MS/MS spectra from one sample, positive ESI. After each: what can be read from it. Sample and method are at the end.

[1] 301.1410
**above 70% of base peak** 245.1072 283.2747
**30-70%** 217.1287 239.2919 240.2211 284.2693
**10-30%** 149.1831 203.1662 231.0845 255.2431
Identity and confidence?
Composition C16H22NaO4+; not identified further. This scan alone may not settle the call. Some main peaks are unassigned, so the spectrum may be mixed. Retention 1664 s.

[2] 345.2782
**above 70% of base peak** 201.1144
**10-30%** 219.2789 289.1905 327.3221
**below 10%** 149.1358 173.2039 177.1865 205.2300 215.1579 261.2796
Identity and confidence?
Composition C23H37O2+; not identified further. This scan alone may not settle the call. Some main peaks are unassigned, so the spectrum may be mixed. Retention 1640 s.

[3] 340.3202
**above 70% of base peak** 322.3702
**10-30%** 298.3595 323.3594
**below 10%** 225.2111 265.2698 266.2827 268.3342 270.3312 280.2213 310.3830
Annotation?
Composition C21H42NO2+; not identified further. This scan alone may not settle the call. Some main peaks are unassigned, so the spectrum may be mixed. Retention 1635 s.

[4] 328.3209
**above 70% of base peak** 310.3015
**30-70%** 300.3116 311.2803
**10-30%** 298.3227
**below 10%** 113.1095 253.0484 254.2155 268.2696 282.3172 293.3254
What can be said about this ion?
Tentative composition C20H42NO2+. Some main peaks are unassigned, so the spectrum may be mixed. Retention 1671 s.

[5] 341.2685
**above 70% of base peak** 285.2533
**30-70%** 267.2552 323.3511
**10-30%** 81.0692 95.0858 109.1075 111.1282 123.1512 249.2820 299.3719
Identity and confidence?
Tentative composition C20H37O4+. Some main peaks are unassigned, so the spectrum may be mixed. Retention 1694 s.

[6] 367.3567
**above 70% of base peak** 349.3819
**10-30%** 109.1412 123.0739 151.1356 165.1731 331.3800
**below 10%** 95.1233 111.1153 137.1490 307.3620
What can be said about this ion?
Tentative composition C24H47O2+. Some main peaks are unassigned, so the spectrum may be mixed. Retention 1632 s.

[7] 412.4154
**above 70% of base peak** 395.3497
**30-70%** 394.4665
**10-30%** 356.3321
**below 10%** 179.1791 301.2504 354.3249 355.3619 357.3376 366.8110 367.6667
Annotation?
Tentative composition C26H54NO2+. This scan alone may not settle the call. Some main peaks are unassigned, so the spectrum may be mixed. Retention 1777 s.

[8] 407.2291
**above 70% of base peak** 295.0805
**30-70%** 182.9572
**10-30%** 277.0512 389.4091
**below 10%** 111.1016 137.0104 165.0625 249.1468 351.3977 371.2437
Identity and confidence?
Tentative composition C20H39O4S2+. This scan alone may not settle the call. Some main peaks are unassigned, so the spectrum may be mixed. Retention 1756 s.

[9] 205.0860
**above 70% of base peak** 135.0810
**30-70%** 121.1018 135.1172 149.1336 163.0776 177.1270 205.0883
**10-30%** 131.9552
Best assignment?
Tentative composition C12H13O3+. This scan alone may not settle the call. Retention 1661 s.

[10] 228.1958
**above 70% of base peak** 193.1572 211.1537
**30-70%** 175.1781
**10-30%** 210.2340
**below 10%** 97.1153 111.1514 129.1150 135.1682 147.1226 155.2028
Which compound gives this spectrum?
Composition C13H26NO2+; not identified further. This scan alone may not settle the call. Some main peaks are unassigned, so the spectrum may be mixed. Retention 1694 s.

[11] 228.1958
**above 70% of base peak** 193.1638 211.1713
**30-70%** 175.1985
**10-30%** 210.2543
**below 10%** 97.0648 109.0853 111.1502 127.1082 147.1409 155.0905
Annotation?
Tentative composition C13H26NO2+. Some main peaks are unassigned, so the spectrum may be mixed. Retention 1625 s.

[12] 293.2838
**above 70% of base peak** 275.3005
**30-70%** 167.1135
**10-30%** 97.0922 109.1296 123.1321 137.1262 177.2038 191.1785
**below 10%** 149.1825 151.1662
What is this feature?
Composition C20H37O+; not identified further. This scan alone may not settle the call. Some main peaks are unassigned, so the spectrum may be mixed. Retention 1638 s.

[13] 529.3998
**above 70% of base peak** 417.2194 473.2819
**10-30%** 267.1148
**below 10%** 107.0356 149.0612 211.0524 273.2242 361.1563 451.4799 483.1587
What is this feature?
Tentative composition C32H53N2O4+. Another ion of the same compound would help confirm this. Some main peaks are unassigned, so the spectrum may be mixed. Retention 1759 s.

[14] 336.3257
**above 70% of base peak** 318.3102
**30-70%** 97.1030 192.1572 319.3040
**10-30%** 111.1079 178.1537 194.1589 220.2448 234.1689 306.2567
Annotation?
Composition C22H42NO+; not identified further. This scan alone may not settle the call. Some main peaks are unassigned, so the spectrum may be mixed. Retention 1634 s.

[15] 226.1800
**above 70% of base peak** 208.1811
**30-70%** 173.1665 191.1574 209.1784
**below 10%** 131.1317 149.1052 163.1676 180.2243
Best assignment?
Tentative composition C13H24NO2+. This scan alone may not settle the call. Some main peaks are unassigned, so the spectrum may be mixed. Retention 1703 s.

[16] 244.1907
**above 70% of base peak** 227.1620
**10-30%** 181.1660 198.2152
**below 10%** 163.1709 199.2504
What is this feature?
Composition C13H26NO3+; not identified further. Retention 1713 s.

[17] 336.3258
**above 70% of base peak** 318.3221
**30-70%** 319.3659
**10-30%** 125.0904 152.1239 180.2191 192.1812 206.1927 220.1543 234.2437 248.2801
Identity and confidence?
Composition C22H42NO+; not identified further. This scan alone may not settle the call. Some main peaks are unassigned, so the spectrum may be mixed. Retention 1700 s.

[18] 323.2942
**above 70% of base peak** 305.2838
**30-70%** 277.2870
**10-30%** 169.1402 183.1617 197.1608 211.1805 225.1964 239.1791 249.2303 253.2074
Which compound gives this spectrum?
Composition C21H39O2+; not identified further. Some main peaks are unassigned, so the spectrum may be mixed. Retention 1693 s.

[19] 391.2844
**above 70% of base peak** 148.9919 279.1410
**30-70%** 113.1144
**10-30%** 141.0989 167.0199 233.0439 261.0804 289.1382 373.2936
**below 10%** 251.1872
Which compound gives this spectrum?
Composition C24H39O4+; not identified further. This scan alone may not settle the call. Some main peaks are unassigned, so the spectrum may be mixed. Retention 1766 s.

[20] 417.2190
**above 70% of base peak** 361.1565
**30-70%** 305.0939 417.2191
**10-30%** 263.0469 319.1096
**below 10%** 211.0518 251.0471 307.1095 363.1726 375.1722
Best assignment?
Mass differences fit C4H8 to 361.1565. Candidate ion formulas, none certain: C24H34O4P+ (score 0.47, explains 100%). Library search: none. Retention 1768 s.

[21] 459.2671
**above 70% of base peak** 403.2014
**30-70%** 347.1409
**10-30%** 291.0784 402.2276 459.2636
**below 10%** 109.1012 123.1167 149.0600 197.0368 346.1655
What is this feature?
Tentative composition C27H40O4P+. Retention 1739 s.

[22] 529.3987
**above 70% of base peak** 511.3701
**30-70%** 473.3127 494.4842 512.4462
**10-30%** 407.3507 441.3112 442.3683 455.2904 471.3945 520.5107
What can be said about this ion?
Tentative composition C32H53N2O4+. This scan alone may not settle the call. Retention 1701 s.

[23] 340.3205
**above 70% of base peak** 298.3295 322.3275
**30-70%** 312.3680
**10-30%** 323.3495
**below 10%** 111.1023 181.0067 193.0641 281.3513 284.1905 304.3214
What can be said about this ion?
Composition C21H42NO2+; not identified further. This scan alone may not settle the call. Some main peaks are unassigned, so the spectrum may be mixed. Retention 1702 s.

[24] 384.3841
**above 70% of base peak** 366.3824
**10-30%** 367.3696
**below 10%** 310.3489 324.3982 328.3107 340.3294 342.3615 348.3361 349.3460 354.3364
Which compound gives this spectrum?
Composition C24H50NO2+; not identified further. This scan alone may not settle the call. Some main peaks are unassigned, so the spectrum may be mixed. Retention 1726 s.

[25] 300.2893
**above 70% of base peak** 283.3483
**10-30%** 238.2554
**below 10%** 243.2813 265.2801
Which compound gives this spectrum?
Composition C18H38NO2+; not identified further. Some main peaks are unassigned, so the spectrum may be mixed. Retention 1721 s.

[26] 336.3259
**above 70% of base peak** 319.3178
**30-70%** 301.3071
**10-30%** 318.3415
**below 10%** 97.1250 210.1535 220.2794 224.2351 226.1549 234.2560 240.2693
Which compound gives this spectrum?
Composition C22H42NO+; not identified further. This scan alone may not settle the call. Some main peaks are unassigned, so the spectrum may be mixed. Retention 1761 s.

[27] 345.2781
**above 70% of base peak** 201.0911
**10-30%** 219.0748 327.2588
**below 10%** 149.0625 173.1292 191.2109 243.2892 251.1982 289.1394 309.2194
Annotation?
Composition C23H37O2+; not identified further. This scan alone may not settle the call. Some main peaks are unassigned, so the spectrum may be mixed. Retention 1705 s.

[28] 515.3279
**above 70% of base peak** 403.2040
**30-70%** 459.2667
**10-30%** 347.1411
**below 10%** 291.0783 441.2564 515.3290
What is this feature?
C31H48O4P+; most likely C31H47O4P as [M+H]+. No structure assigned. Retention 1742 s.
Peak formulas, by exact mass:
515.3290 C31H48O4P+ (precursor)
459.2667 C27H40O4P+ loss of C4H8
403.2040 C23H32O4P+
347.1411 C19H24O4P+

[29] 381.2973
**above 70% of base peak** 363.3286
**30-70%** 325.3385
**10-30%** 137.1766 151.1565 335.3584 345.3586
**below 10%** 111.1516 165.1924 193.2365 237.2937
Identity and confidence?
Tentative composition C21H42NaO4+. This scan alone may not settle the call. Some main peaks are unassigned, so the spectrum may be mixed. Retention 1675 s.

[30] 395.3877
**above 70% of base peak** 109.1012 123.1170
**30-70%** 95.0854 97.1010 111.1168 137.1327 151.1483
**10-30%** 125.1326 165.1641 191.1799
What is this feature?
C26H51O2+; most likely C26H50O2 as [M+H]+. No structure assigned. Retention 1728 s.
Peak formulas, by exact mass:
191.1799 C14H23+
165.1641 C12H21+
151.1483 C11H19+
137.1327 C10H17+
125.1326 C9H17+
123.1170 C9H15+
111.1168 C8H15+
109.1012 C8H13+
97.1010 C7H13+
95.0854 C7H11+

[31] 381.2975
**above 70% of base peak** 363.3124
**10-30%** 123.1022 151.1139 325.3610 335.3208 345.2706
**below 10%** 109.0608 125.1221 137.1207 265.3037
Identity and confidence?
Tentative composition C21H42NaO4+. This scan alone may not settle the call. Some main peaks are unassigned, so the spectrum may be mixed. Retention 1745 s.

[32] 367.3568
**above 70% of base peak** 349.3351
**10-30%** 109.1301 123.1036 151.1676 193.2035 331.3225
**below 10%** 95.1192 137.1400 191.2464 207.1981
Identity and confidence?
Tentative composition C24H47O2+. Some main peaks are unassigned, so the spectrum may be mixed. Retention 1697 s.

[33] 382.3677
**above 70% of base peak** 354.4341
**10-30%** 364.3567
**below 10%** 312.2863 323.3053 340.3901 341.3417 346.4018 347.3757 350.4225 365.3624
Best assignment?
Tentative composition C24H48NO2+. Some main peaks are unassigned, so the spectrum may be mixed. Retention 1674 s.

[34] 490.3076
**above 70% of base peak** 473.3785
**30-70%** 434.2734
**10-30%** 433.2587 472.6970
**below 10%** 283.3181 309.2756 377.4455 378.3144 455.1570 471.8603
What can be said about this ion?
Tentative composition C28H45NO4P+. Another ion of the same compound would help confirm this. Some main peaks are unassigned, so the spectrum may be mixed. Retention 1773 s.

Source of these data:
Organism or sample type: Homo sapiens
Acquired on: LTQ Orbitrap Velos
Preparation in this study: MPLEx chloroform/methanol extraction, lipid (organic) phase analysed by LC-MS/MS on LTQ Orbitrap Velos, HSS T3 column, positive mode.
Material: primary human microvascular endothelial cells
Extract: MPLEx chloroform phase (lipids)
Method: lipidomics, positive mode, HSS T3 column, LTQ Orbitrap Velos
Time: 0 h
Treatment: mock infection
Data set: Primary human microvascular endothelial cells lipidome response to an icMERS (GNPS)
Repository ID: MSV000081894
